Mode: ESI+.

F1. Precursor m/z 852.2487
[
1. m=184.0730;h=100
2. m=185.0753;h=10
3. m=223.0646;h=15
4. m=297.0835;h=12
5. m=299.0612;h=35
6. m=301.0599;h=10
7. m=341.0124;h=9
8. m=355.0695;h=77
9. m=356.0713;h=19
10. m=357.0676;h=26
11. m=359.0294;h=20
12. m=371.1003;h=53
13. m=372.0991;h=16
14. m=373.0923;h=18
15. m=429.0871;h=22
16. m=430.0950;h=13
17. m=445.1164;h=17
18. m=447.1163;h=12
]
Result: Reads as siloxane background ion. tR 11.4 min.

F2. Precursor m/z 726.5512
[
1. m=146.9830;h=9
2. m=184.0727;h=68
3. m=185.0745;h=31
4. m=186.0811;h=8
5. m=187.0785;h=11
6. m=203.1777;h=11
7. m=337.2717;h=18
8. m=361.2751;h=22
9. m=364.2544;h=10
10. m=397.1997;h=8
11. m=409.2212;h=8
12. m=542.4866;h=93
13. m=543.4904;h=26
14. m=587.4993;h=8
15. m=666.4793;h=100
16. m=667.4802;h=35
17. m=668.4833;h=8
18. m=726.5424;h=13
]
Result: Unassigned. tR 12.3 min.

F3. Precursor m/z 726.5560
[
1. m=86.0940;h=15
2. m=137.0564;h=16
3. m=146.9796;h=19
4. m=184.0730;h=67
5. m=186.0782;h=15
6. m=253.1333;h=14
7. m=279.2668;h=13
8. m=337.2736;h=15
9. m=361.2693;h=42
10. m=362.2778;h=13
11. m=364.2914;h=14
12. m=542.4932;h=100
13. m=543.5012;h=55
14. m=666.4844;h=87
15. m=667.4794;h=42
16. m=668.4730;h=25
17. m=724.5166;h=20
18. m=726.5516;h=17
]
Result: Not annotated. tR 11.8 min.

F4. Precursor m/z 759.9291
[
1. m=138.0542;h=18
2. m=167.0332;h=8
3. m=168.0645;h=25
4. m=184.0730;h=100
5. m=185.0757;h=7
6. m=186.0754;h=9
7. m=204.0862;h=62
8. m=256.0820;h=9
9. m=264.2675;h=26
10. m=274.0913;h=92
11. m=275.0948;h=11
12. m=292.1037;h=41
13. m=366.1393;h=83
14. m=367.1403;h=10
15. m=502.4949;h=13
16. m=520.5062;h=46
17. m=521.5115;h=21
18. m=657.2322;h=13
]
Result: By mass alone: 168.0645 C8H10NO3+, 138.0542 C7H8NO2+. tR 13.4 min.

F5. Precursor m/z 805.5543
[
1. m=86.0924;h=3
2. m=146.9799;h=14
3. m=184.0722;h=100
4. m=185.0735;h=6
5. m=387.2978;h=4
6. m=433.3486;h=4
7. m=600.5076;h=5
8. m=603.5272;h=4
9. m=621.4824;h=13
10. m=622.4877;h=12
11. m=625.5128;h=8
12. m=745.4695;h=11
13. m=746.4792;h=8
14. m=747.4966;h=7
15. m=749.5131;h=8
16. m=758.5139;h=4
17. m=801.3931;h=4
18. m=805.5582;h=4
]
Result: Likely the lipid PC 38:7 (C46H78NO8P, [M+H]+). The selected precursor is its M+1 isotope peak. tR 11.3 min.

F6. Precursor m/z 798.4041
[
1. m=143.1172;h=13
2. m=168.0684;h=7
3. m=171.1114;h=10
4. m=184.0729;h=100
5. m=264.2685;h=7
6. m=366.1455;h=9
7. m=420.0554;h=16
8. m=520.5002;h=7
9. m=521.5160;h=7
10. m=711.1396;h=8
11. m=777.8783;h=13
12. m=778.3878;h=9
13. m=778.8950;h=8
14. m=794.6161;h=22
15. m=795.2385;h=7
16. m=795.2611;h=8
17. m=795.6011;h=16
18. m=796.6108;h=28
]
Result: By mass alone: 143.1172 C7H15N2O+. tR 13.5 min.

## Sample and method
Organism or sample type: Homo sapiens
MS platform: maXis
Preparation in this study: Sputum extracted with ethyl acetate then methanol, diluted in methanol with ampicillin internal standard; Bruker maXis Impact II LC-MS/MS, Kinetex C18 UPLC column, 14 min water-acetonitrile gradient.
This injection: method: Bruker maXis Impact II, C18 reversed-phase LC-MS/MS; material: sputum; extract: ethyl acetate and methanol; clinical group: cystic fibrosis
Project: Longitudinal CF Sputum Samples
Keywords: Cystic Fibrosis
Repository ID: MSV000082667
